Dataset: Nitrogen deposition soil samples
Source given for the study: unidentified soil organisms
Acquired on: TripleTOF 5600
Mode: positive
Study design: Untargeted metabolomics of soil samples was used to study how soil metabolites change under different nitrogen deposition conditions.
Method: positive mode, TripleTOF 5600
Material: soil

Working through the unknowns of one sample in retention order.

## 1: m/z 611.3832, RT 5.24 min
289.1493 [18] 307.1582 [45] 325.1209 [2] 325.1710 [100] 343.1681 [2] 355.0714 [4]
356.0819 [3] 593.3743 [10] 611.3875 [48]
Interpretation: Ranked ion formulas (unconfirmed): C31H55N4O6S+ (score 0.15, explains 92%); C39H51N2O4+ (score 0.13, explains 89%).

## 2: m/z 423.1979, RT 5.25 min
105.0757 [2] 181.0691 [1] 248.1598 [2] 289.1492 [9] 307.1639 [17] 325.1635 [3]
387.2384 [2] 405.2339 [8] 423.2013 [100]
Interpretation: Ion formula C20H32NaO8+; adduct and structure open. This ion alone may not settle the call.

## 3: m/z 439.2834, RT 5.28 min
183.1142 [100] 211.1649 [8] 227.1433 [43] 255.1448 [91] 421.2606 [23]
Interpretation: Ranked ion formulas (unconfirmed): C21H44O7P+ (score 0.30, explains 77%).

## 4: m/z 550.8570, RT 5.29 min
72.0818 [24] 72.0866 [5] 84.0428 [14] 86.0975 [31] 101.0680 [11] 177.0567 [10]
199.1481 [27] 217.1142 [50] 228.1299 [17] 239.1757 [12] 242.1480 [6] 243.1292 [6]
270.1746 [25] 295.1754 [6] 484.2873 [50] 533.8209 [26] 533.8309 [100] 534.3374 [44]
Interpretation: Mass differences fit NH3 to 533.8309. Low-mass fragments fit 86.0975 C5H12N+, 72.0818 C4H10N+. Possible markers: 86.0975 (leucine or isoleucine immonium).

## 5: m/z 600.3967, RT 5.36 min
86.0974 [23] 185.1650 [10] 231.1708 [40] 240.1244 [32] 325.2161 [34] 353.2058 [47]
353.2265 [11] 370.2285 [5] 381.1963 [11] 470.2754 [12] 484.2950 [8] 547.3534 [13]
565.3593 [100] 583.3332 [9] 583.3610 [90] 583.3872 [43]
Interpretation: Mass differences fit H2O + NH3 to 565.3593. Low-mass fragments fit 86.0974 C5H12N+. Possible markers: 86.0974 (leucine or isoleucine immonium).

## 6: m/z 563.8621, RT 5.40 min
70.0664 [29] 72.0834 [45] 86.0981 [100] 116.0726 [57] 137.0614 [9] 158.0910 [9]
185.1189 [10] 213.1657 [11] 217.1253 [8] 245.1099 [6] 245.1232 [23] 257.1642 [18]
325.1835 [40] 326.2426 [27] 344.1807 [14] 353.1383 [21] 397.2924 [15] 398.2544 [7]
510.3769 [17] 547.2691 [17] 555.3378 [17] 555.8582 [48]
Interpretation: Low-mass fragments fit 86.0981 C5H12N+, 70.0664 C4H8N+. Possible markers: 86.0981 (leucine or isoleucine immonium), 70.0664 (proline immonium).

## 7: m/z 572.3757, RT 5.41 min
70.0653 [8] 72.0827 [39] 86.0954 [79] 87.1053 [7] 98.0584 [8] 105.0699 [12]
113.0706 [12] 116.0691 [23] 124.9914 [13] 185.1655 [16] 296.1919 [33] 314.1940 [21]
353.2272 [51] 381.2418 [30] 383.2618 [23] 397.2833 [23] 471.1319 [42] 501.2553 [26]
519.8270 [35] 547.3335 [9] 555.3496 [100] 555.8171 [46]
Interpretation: Mass differences fit NH3 to 555.3496. Low-mass fragments fit 86.0954 C5H12N+, 70.0653 C4H8N+. Possible markers: 86.0954 (leucine or isoleucine immonium).

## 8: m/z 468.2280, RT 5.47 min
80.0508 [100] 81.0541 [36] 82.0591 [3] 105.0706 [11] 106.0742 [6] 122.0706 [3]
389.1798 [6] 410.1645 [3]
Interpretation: Low-mass fragments fit 105.0706 C8H9+, 80.0508 C5H6N+.

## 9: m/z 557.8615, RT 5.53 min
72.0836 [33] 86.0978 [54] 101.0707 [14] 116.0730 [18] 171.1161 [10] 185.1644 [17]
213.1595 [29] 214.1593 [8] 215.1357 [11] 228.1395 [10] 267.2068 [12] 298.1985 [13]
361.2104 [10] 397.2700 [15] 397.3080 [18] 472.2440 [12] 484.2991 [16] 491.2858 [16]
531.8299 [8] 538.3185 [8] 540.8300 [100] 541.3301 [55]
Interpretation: Low-mass fragments fit 101.0707 C4H9N2O+, 86.0978 C5H12N+. Possible markers: 86.0978 (leucine or isoleucine immonium).

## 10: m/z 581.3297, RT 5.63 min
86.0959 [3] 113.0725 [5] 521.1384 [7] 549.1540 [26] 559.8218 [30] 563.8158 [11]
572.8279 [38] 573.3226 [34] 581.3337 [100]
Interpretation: Low-mass fragments fit 113.0725 C5H9N2O+, 86.0959 C5H12N+.

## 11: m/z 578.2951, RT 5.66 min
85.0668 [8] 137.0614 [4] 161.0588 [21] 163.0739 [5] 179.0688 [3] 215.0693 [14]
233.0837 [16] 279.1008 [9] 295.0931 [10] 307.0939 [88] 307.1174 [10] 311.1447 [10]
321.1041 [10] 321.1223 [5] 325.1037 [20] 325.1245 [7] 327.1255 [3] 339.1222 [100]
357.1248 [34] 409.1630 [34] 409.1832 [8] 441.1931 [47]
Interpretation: Ion formula probably C30H44NO10+.

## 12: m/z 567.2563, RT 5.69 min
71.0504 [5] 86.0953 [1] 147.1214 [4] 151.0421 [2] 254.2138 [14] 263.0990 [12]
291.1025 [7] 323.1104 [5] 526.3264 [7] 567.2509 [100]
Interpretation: Low-mass fragments fit 86.0953 C5H12N+, 71.0504 C4H7O+.

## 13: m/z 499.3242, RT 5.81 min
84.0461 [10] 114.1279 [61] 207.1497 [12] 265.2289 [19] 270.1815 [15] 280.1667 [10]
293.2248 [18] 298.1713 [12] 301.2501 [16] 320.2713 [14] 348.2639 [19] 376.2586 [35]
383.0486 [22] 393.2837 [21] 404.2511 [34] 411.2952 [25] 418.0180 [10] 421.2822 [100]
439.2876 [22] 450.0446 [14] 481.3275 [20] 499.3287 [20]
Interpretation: Low-mass fragments fit 114.1279 C7H16N+, 84.0461 C4H6NO+.

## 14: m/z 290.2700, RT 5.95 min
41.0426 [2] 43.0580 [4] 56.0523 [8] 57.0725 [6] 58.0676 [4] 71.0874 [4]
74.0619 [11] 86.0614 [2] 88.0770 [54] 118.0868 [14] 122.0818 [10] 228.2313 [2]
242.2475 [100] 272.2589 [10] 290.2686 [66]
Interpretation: Ion formula probably C16H36NO3+. (p = 0.50).
Possible structures for C16H36NO3 [M]+ (probability): dodecyl-hydroxy-bis(2-hydroxyethyl)azanium, CCCCCCCCCCCC[N+](O)(CCO)CCO, p=43%; other, p=57%
Peaks: 290.2686 C16H36NO3+ (precursor); 272.2589 C16H34NO2+ (H2O lost); 242.2475 C15H32NO+ (CH4O2 lost); 122.0818 C4H12NO3+; 118.0868 C5H12NO2+; 88.0770 C4H10NO+

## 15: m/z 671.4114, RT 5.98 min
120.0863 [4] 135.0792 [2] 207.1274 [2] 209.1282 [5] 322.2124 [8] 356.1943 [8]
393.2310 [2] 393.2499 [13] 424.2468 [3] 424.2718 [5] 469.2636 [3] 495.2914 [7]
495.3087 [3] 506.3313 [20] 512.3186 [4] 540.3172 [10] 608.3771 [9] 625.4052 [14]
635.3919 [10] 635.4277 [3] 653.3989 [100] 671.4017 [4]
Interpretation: Ion formula probably C35H55N6O7+. This scan alone may not settle the call. (p = 0.65).
Peaks: 653.3989 C35H53N6O6+ (H2O lost); 635.3919 C35H51N6O5+ (2 H2O lost); 625.4052 C34H53N6O5+ (CH2O2 lost); 540.3172 C29H42N5O5+; 356.1943 C15H26N5O5+; 209.1282 C11H17N2O2+

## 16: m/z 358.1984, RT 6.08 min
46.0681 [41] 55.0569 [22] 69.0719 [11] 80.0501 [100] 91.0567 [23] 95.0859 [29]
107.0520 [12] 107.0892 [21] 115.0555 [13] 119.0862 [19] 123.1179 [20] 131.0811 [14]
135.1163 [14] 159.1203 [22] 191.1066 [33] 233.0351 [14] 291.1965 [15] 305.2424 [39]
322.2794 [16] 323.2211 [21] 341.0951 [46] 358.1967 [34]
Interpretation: Ion formula probably C21H28NO4+. This scan alone may not settle the call. Much of the strong signal is not assigned to this ion.

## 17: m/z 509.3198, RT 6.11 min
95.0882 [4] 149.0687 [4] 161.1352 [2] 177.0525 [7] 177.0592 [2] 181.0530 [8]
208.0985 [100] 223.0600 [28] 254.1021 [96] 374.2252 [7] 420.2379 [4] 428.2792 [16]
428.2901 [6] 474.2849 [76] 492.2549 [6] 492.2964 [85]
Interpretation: Ion formula probably C30H46NaO5+. This ion alone may not settle the call. Much of the strong signal is not assigned to this ion.

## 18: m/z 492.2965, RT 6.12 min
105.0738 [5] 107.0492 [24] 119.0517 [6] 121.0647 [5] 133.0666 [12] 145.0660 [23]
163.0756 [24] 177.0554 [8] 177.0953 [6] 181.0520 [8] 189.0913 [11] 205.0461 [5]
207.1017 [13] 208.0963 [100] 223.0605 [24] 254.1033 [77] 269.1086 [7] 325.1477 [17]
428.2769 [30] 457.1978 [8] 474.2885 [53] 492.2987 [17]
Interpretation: Likely formula C27H41NO7 ([M+H]+, ion C27H42NO7+). (p = 0.72).
Peaks: 492.2987 C27H42NO7+ (precursor); 474.2885 C27H40NO6+ (H2O lost); 254.1033 C12H16NO5+; 223.0605 C11H11O5+; 208.0963 C11H14NO3+; 207.1017 C12H15O3+; 189.0913 C12H13O2+; 177.0554 C10H9O3+; 163.0756 C10H11O2+; 145.0660 C10H9O+; 133.0666 C9H9O+; 121.0647 C8H9O+; 107.0492 C7H7O+

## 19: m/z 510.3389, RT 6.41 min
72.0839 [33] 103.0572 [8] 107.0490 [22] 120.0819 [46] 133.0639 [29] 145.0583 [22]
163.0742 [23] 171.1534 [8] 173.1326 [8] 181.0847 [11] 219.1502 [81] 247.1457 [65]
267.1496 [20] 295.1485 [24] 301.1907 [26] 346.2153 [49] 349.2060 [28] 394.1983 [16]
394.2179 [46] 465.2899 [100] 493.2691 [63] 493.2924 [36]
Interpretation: Low-mass fragments fit 120.0819 C8H10N+. Possible markers: 120.0819 (phenylalanine immonium).

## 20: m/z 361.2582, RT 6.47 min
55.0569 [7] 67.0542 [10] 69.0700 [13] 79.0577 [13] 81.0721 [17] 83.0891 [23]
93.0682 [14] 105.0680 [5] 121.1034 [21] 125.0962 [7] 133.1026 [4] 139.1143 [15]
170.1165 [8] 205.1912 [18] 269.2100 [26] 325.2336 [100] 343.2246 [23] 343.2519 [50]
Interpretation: Ion formula C19H37O6+; adduct and structure open. This ion alone may not settle the call.

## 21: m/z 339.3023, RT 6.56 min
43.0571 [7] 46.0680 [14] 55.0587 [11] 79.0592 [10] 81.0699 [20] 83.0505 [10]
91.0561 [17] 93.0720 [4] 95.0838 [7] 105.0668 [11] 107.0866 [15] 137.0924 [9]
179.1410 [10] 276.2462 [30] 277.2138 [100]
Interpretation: Ion formula probably C20H39N2O2+. This ion alone may not settle the call.

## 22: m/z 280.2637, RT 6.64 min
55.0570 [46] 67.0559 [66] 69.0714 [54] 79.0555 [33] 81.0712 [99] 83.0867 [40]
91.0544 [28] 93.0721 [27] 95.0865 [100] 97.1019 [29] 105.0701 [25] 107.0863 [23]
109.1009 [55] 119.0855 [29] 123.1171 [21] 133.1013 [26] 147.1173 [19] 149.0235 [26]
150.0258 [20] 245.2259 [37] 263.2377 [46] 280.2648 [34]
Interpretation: Ion formula C18H34NO+; adduct and structure open. Likely class: Fatty Acyls. (p = 1.00).
Peaks: 280.2648 C18H34NO+ (precursor); 263.2377 C18H31O+ (NH3 lost); 245.2259 C18H29+ (H2O + NH3 lost); 147.1173 C11H15+; 133.1013 C10H13+; 123.1171 C9H15+; 119.0855 C9H11+; 109.1009 C8H13+; 107.0863 C8H11+; 105.0701 C8H9+; 97.1019 C7H13+; 95.0865 C7H11+; 91.0544 C7H7+; 83.0867 C6H11+; 81.0712 C6H9+; 79.0555 C6H7+; 69.0714 C5H9+; 67.0559 C5H7+
